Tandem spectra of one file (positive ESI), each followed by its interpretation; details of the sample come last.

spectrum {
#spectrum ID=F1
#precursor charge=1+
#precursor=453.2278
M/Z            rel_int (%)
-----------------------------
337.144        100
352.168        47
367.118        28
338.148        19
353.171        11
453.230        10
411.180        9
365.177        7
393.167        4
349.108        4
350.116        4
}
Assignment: C27H33O6+; most likely C27H32O6 as [M+H]+. No structure assigned. RT 5.8 min.
Peak assignments: 453.230: C27H33O6+ (precursor); 411.180: C24H27O6+ (loss of C3H6); 367.118: C21H19O6+ (loss of C6H14); 365.177: C23H25O4+ (loss of C4H8O2); 352.168: C22H24O4+•; 337.144: C21H21O4+

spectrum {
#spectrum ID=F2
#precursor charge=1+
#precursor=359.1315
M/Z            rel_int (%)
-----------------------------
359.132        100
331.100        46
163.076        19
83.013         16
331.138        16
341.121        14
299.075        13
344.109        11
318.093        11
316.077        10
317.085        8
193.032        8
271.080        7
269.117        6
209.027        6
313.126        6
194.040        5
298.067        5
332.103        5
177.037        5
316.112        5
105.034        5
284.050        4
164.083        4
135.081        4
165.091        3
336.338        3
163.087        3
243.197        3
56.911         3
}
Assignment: Ion formula probably C20H23O4S+. RT 6.0 min.
Peak assignments: 359.132: C20H23O4S+ (precursor); 344.109: C19H20O4S+•; 341.121: C20H21O3S+ (loss of H2O); 331.138: C19H23O3S+ (loss of CO); 331.100: C18H19O4S+ (loss of C2H4); 318.093: C17H18O4S+•; 317.085: C17H17O4S+ (loss of C3H6); 316.077: C17H16O4S+•; 313.126: C19H21O2S+ (loss of CH2O2); 299.075: C17H15O3S+ (loss of C3H8O); 298.067: C17H14O3S+•; 271.080: C16H15O2S+ (loss of C4H8O2); 269.117: C17H17O3+ (loss of C3H6OS); 209.027: C10H9O3S+; 194.040: C10H10O2S+•; 193.032: C10H9O2S+; 177.037: C10H9OS+; 165.091: C10H13O2+; 163.076: C10H11O2+; 135.081: C9H11O+; 105.034: C7H5O+; 83.013: C4H3O2+

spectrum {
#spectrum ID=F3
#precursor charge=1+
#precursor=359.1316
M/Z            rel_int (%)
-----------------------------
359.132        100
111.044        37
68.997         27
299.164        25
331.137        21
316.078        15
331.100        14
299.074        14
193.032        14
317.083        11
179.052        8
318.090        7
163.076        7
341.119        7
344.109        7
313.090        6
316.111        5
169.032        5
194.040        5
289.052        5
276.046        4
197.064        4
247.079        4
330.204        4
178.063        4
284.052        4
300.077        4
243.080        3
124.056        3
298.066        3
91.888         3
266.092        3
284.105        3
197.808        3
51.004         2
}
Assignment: Ion formula probably C20H23O4S+. RT 5.9 min.
Peak assignments: 359.132: C20H23O4S+ (precursor); 344.109: C19H20O4S+•; 331.137: C19H23O3S+ (loss of CO); 331.100: C18H19O4S+ (loss of C2H4); 316.078: C17H16O4S+•; 313.090: C18H17O3S+ (loss of C2H6O); 299.164: C19H23O3+ (loss of COS); 299.074: C17H15O3S+ (loss of C3H8O); 276.046: C14H12O4S+•; 247.079: C14H15O2S+; 243.080: C18H11O+; 197.064: C10H13O2S+; 194.040: C10H10O2S+•; 193.032: C10H9O2S+; 179.052: C10H11OS+; 178.063: C10H10O3+•; 169.032: C8H9O2S+; 163.076: C10H11O2+; 111.044: C6H7O2+; 68.997: C3HO2+

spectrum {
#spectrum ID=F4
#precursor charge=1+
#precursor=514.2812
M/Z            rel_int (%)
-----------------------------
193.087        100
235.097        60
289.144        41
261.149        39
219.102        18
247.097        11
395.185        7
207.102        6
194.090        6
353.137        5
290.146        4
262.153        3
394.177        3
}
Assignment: Ion formula probably C29H40NO7+. RT 5.7 min.
Peak assignments: 395.185: C24H27O5+; 289.144: C17H21O4+; 261.149: C16H21O3+; 247.097: C14H15O4+; 235.097: C13H15O4+; 219.102: C13H15O3+; 207.102: C12H15O3+; 193.087: C11H13O3+

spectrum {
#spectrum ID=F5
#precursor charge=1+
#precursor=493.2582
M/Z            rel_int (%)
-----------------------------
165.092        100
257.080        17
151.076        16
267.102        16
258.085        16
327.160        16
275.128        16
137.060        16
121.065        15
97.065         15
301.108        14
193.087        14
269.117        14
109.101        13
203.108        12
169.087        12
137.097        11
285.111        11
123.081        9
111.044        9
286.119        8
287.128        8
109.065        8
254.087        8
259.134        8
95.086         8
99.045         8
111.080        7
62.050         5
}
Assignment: Small ions: 137.097 C9H13O+, 121.065 C8H9O+, 111.044 C6H7O2+, 109.101 C8H13+, 99.045 C5H7O2+, 97.065 C6H9O+, 95.086 C7H11+. Formula: undetermined. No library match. RT 5.7 min.

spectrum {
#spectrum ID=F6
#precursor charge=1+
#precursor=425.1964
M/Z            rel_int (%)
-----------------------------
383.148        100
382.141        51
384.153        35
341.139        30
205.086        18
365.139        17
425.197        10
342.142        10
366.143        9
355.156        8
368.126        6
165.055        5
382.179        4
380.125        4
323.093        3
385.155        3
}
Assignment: Ion formula probably C25H29O6+. RT 5.8 min.

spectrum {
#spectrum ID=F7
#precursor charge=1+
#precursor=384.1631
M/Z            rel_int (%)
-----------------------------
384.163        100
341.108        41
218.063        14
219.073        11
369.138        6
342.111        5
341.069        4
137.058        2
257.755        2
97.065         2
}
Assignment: C22H26NO3S+; most likely C22H25NO3S as [M+H]+. No structure assigned. This scan alone may not settle the call. RT 5.9 min.
Peak assignments: 384.163: C22H26NO3S+ (precursor); 341.108: C19H19NO3S+•; 219.073: C12H13NOS+•; 97.065: C6H9O+

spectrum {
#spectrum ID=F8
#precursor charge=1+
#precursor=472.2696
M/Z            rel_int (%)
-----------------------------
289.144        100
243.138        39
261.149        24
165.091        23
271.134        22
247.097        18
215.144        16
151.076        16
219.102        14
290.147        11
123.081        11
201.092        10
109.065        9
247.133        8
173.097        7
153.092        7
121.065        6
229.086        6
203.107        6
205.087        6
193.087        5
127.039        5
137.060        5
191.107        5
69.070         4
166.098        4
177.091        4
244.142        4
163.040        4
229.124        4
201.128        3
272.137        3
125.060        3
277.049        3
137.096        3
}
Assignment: C27H38NO6+; most likely C27H34O6 as [M+NH4]+. No structure assigned. RT 5.9 min.
Peak assignments: 289.144: C17H21O4+; 271.134: C17H19O3+; 261.149: C16H21O3+; 247.133: C15H19O3+; 247.097: C14H15O4+; 243.138: C16H19O2+; 229.086: C14H13O3+; 219.102: C13H15O3+; 215.144: C15H19O+; 205.087: C12H13O3+; 203.107: C13H15O2+; 201.092: C13H13O2+; 193.087: C11H13O3+; 191.107: C12H15O2+; 177.091: C11H13O2+; 173.097: C12H13O+; 165.091: C10H13O2+; 153.092: C9H13O2+; 151.076: C9H11O2+; 137.060: C8H9O2+; 127.039: C6H7O3+; 121.065: C8H9O+; 109.065: C7H9O+; 69.070: C5H9+

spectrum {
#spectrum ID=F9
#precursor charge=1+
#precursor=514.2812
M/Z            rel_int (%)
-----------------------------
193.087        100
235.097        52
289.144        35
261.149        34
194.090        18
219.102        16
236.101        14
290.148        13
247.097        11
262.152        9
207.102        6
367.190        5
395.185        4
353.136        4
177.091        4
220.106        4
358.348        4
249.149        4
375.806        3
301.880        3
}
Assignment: Ion formula probably C29H40NO7+. RT 5.7 min.
Peak assignments: 395.185: C24H27O5+; 367.190: C23H27O4+; 289.144: C17H21O4+; 261.149: C16H21O3+; 247.097: C14H15O4+; 235.097: C13H15O4+; 219.102: C13H15O3+; 207.102: C12H15O3+; 193.087: C11H13O3+; 177.091: C11H13O2+

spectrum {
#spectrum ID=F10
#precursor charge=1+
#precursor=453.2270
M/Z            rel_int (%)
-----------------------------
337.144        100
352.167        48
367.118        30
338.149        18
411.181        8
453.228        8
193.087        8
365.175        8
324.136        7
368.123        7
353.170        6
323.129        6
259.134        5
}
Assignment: C27H33O6+; most likely C27H32O6 as [M+H]+. No structure assigned. RT 5.8 min.
Peak assignments: 453.228: C27H33O6+ (precursor); 411.181: C24H27O6+ (loss of C3H6); 367.118: C21H19O6+ (loss of C6H14); 365.175: C23H25O4+ (loss of C4H8O2); 352.167: C22H24O4+•; 337.144: C21H21O4+; 323.129: C20H19O4+; 259.134: C16H19O3+; 193.087: C11H13O3+

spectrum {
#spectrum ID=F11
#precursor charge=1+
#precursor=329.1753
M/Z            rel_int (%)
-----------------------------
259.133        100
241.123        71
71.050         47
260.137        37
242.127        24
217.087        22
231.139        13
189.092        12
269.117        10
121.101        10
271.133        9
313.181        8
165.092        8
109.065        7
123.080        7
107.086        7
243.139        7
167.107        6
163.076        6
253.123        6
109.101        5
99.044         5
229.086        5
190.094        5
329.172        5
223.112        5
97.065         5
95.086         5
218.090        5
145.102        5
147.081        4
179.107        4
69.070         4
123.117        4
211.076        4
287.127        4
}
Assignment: C20H25O4+; most likely C20H24O4 as [M+H]+. No structure assigned. RT 5.7 min.
Peak assignments: 329.172: C20H25O4+ (precursor); 271.133: C17H19O3+ (loss of C3H6O); 269.117: C17H17O3+ (loss of C3H8O); 259.133: C16H19O3+ (loss of C4H6O); 253.123: C17H17O2+ (loss of C3H8O2); 243.139: C16H19O2+ (loss of C4H6O2); 241.123: C16H17O2+ (loss of C4H8O2); 231.139: C15H19O2+ (loss of C5H6O2); 229.086: C14H13O3+; 223.112: C16H15O+; 217.087: C13H13O3+; 211.076: C14H11O2+; 189.092: C12H13O2+; 179.107: C11H15O2+; 167.107: C10H15O2+; 165.092: C10H13O2+; 163.076: C10H11O2+; 147.081: C10H11O+; 145.102: C11H13+; 123.117: C9H15+; 121.101: C9H13+; 109.101: C8H13+; 109.065: C7H9O+; 107.086: C8H11+; 99.044: C5H7O2+; 97.065: C6H9O+; 95.086: C7H11+; 71.050: C4H7O+; 69.070: C5H9+

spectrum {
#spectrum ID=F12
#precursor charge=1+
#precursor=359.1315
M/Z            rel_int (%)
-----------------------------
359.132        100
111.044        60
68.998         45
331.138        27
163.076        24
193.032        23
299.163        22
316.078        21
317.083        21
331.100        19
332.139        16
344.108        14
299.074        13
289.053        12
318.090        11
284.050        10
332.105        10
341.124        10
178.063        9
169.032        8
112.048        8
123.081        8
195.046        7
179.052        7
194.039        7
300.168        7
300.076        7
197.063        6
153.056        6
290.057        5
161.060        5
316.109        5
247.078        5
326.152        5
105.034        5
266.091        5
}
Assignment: Ion formula probably C20H23O4S+. RT 5.9 min.
Peak assignments: 359.132: C20H23O4S+ (precursor); 344.108: C19H20O4S+•; 331.138: C19H23O3S+ (loss of CO); 331.100: C18H19O4S+ (loss of C2H4); 316.078: C17H16O4S+•; 299.074: C17H15O3S+ (loss of C3H8O); 289.053: C15H13O4S+ (loss of C5H10); 197.063: C10H13O2S+; 193.032: C10H9O2S+; 179.052: C10H11OS+; 178.063: C10H10O3+•; 169.032: C8H9O2S+; 163.076: C10H11O2+; 161.060: C10H9O2+; 153.056: C8H9O3+; 111.044: C6H7O2+; 105.034: C7H5O+; 68.998: C3HO2+

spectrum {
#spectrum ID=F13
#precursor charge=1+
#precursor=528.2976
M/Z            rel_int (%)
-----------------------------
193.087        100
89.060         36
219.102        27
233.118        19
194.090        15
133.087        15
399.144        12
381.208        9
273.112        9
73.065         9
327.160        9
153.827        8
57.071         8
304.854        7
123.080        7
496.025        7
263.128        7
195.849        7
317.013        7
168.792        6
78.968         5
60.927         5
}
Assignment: Small ions: 133.087 C6H13O3+, 89.060 C4H9O2+, 73.065 C4H9O+, 57.071 C4H9+. Formula candidates: C30H42NO7+ 0.31. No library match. RT 5.8 min.

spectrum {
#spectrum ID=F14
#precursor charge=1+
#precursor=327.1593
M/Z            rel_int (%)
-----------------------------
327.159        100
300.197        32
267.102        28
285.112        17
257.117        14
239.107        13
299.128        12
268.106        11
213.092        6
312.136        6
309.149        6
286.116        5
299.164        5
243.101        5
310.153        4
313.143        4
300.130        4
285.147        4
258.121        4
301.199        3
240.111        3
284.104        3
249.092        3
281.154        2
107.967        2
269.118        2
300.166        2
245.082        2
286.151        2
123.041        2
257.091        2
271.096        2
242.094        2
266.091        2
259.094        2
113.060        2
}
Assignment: C20H23O4+; most likely C20H22O4 as [M+H]+. No structure assigned. RT 6.0 min.
Peak assignments: 327.159: C20H23O4+ (precursor); 312.136: C19H20O4+•; 309.149: C20H21O3+ (loss of H2O); 299.164: C19H23O3+ (loss of CO); 299.128: C18H19O4+ (loss of C2H4); 285.112: C17H17O4+ (loss of C3H6); 284.104: C17H16O4+•; 281.154: C19H21O2+ (loss of CH2O2); 271.096: C16H15O4+ (loss of C4H8); 269.118: C17H17O3+ (loss of C3H6O); 267.102: C17H15O3+ (loss of C3H8O); 257.117: C16H17O3+ (loss of C4H6O); 249.092: C17H13O2+ (loss of C3H10O2); 245.082: C14H13O4+ (loss of C6H10); 239.107: C16H15O2+ (loss of C4H8O2); 213.092: C14H13O2+; 113.060: C6H9O2+
Possible structures for C20H22O4 [M+H]+ (probability): Uncinatone, CC1=C(C)C2=CC(=O)c3c(O)c4c(c(O)c3C2(C)CC1)OC(C)C4 11%; CC(C)c1ccc2c(c1O)C(=O)CC1C3=C(CCC21C)COC3=O 6%; 5,5-Diisopropyl-2,2'-dimethylbiphenyl-3,3',4,4'-tetrone, CC1=C(C2=C(C)C(=O)C(=O)C(C(C)C)=C2)C=C(C(C)C)C(=O)C1=O 4%; CC(C)c1cc2c(c(O)c1O)C=C1C=CC(=O)C(C)(C)C1CC2=O 3%; not listed 76%

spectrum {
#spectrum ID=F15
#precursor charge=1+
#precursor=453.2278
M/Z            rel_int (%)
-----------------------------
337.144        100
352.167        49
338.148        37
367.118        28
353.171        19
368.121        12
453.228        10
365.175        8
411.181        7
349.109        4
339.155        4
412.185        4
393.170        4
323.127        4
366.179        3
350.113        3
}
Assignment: C27H33O6+; most likely C27H32O6 as [M+H]+. No structure assigned. RT 5.8 min.
Peak assignments: 453.228: C27H33O6+ (precursor); 411.181: C24H27O6+ (loss of C3H6); 367.118: C21H19O6+ (loss of C6H14); 365.175: C23H25O4+ (loss of C4H8O2); 352.167: C22H24O4+•; 337.144: C21H21O4+

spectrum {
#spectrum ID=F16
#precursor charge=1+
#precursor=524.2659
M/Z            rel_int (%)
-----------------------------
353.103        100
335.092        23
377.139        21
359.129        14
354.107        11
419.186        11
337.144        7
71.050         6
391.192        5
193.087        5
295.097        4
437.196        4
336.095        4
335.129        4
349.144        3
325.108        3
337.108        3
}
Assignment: Small ions: 71.050 C4H7O+. Formula candidates: C30H38NO7+ 0.48. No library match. RT 5.9 min.

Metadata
Species: Homo sapiens
Mass spectrometer: Q Exactive
Treatment: peroxymonosulfate bleaching
Material: tooth crown (enamel and dentin)
Method: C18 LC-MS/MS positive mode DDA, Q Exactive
Dataset: phase 3 300 human teeth samples
Accession: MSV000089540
